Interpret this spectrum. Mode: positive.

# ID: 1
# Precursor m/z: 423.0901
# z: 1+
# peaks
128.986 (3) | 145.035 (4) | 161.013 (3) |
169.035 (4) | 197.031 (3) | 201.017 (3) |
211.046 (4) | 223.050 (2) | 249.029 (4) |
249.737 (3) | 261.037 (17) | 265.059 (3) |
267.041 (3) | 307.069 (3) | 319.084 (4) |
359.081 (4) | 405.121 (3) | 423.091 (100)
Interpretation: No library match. No confident formula. Neutral losses: C6H10O5 to 261.037. Observed at 109 s.

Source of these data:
Species: Solanum lycopersicum
Mass spectrometer: Q Exactive
Preparation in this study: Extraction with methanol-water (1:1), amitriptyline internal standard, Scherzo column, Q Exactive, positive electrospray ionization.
This injection: extract: methanol-water (1:1); method: Scherzo column, positive ESI, Q Exactive; material: Roots
Dataset: Tomato Endophyte Positive Mode
